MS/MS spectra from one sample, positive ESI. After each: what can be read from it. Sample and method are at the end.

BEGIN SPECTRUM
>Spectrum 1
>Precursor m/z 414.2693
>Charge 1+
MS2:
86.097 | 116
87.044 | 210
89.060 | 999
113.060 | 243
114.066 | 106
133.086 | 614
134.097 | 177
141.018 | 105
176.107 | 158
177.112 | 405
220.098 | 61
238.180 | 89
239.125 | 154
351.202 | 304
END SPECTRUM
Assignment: Ion formula probably C18H40NO9+. This ion alone may not settle the call. Retention time: 2.7 min.
Assigned peaks: 86.097 C5H12N+; 87.044 C4H7O2+; 89.060 C4H9O2+; 113.060 C6H9O2+; 133.086 C6H13O3+; 134.097 C9H12N+; 141.018 C6H5O4+; 176.107 C11H14NO+; 177.112 C8H17O4+; 351.202 C16H31O8+ (C2H9NO lost)

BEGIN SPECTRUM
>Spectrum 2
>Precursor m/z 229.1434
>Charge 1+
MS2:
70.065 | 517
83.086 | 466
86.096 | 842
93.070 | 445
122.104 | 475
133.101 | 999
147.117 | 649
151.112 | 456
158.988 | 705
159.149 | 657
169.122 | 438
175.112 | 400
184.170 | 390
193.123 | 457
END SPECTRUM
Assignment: Precursor loses 2 H2O to 193.123, 3 H2O to 175.112, C2H4O2 to 169.122, C6H10O4 to 83.086. By mass alone: 169.122 C10H17O2+, 159.149 C8H19N2O+, 151.112 C10H15O+, 93.070 C7H9+, 86.096 C5H12N+, 83.086 C6H11+, 70.065 C4H8N+. Often a marker: 86.096 (leucine or isoleucine immonium), 70.065 (proline immonium); isomers are possible. Retention time: 2.6 min.

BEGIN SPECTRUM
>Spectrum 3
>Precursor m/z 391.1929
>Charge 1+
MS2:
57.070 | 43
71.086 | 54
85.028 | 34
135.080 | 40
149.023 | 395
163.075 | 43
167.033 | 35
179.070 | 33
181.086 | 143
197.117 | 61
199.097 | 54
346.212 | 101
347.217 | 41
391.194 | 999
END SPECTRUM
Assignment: Ion formula probably C16H32NaO9+. This ion alone may not settle the call. Retention time: 2.7 min.
Assigned peaks: 57.070 C4H9+; 71.086 C5H11+; 85.028 C4H5O2+; 135.080 C9H11O+; 149.023 C8H5O3+; 163.075 C10H11O2+; 167.033 C8H7O4+; 179.070 C10H11O3+; 181.086 C10H13O3+; 197.117 C11H17O3+; 199.097 C10H15O4+; 391.194 C16H32NaO9+ precursor

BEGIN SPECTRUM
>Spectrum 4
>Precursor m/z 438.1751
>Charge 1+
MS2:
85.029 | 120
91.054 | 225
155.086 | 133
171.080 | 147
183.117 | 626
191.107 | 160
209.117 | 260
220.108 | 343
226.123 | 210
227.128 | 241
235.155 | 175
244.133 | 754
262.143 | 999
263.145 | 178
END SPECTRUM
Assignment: Likely formula C21H27NO9 ([M+H]+, ion C21H28NO9+). Class: Organooxygen compounds. Retention time: 2.7 min.
Assigned peaks: 85.029 C4H5O2+; 91.054 C7H7+; 155.086 C12H11+; 171.080 C12H11O+; 183.117 C14H15+; 191.107 C12H15O2+; 209.117 C12H17O3+; 220.108 C13H16O3+•; 226.123 C15H16NO+; 227.128 C12H19O4+; 235.155 C14H21NO2+•; 244.133 C15H18NO2+; 262.143 C15H20NO3+

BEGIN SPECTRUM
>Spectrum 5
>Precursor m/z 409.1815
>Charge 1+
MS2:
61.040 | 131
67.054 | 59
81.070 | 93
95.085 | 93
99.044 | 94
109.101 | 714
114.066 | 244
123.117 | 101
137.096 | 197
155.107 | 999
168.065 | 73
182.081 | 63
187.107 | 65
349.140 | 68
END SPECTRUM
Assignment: Ion formula probably C19H30NaO8+. This ion alone may not settle the call. Retention time: 2.7 min.
Assigned peaks: 67.054 C5H7+; 81.070 C6H9+; 95.085 C7H11+; 99.044 C5H7O2+; 109.101 C8H13+; 123.117 C9H15+; 137.096 C9H13O+; 155.107 C9H15O2+

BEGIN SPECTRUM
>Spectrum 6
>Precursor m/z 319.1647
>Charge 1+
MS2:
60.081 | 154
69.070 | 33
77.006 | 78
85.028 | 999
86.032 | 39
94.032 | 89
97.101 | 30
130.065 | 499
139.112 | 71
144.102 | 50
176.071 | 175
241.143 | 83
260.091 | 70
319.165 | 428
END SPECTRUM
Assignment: Likely C[N+](C)(C)CC(CC(=O)[O-])OC(=O)Cc1c[nH]c2ccccc12 (C17H22N2O4, [M+H]+). Retention time: 2.6 min.
Possible structures for C17H22N2O4 [M+H]+ (probability): 0.71 C[N+](C)(C)CC(CC(=O)[O-])OC(=O)Cc1c[nH]c2ccccc12; 0.29 something else
Assigned peaks: 60.081 C3H10N+ protonated trimethylamine; 85.028 C4H5O2+ acylcarnitine marker; 130.065 C9H8N+ indolylmethyl (quinolinium); 139.112 C9H15O+; 144.102 C7H14NO2+; 176.071 C10H10NO2+; 241.143 C13H21O4+ (C4H2N2 lost); 260.091 C14H14NO4+ (C3H9N lost); 319.165 C17H23N2O4+ precursor

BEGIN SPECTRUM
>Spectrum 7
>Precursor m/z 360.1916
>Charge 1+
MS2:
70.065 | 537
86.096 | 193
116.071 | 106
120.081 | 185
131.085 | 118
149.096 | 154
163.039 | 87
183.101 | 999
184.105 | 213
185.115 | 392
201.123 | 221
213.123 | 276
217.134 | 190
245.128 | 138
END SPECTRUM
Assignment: [M+H]+ of C19H25N3O4; a weak lead is Phe-Pro-Pro, NC(Cc1ccccc1)C(=O)N1CCCC1C(=O)N1CCCC1C(=O)O or something close to it. This scan alone may not settle the call. Retention time: 2.7 min.
Possible structures for C19H25N3O4 [M+H]+ (probability): 0.69 Phe-Pro-Pro, NC(Cc1ccccc1)C(=O)N1CCCC1C(=O)N1CCCC1C(=O)O; 0.31 something else
Assigned peaks: 70.065 C4H8N+; 86.096 C5H12N+; 116.071 C5H10NO2+; 120.081 C8H10N+; 131.085 C10H11+; 149.096 C10H13O+; 163.039 C9H7O3+; 183.101 C10H15O3+; 201.123 C9H17N2O3+; 213.123 C10H17N2O3+; 217.134 C13H17N2O+; 245.128 C14H17N2O2+

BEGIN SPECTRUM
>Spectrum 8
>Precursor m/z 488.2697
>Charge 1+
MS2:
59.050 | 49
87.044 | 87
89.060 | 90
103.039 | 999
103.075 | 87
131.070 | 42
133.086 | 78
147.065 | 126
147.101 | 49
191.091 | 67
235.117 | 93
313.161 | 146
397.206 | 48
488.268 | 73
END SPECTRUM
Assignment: Likely formula C20H38O12 ([M+NH4]+, ion C20H42NO12+). Class: Carboxylic acids and derivatives. Retention time: 2.7 min.
Possible structures for C20H38O12 [M+NH4]+ (probability): 0.15 CCOC(=O)COCCOCCOCCOCCOCCOCCOCCOCC(=O)O (in silico); 0.13 COC(=O)CCOCCOCCOCCOCCOCCOCCOCCOCC(=O)O; 0.04 COC(=O)COCCOCCOCCOCCOCCOCCOCCOCC(=O)OC; 0.03 CC(=O)OCCOCCOCCOCCOCCOCCOCCOCCOCC(=O)O; 0.65 something else
Assigned peaks: 59.050 C3H7O+; 87.044 C4H7O2+; 89.060 C4H9O2+; 103.039 C4H7O3+; 103.075 C5H11O2+; 131.070 C6H11O3+; 133.086 C6H13O3+; 147.065 C6H11O4+; 147.101 C7H15O3+; 191.091 C8H15O5+; 235.117 C10H19O6+; 397.206 C17H33O10+ (C3H9NO2 lost); 488.268 C20H42NO12+ precursor

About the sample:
Organism: Homo sapiens
Mass spectrometer: Q Exactive
Clinical group: no diabetes, overweight
Method: C18 RP-UHPLC, positive mode, Q Exactive
Material: urine
Title: IIN - Seed Urine Data
Tags: Urine, Diabetes, Human
Accession: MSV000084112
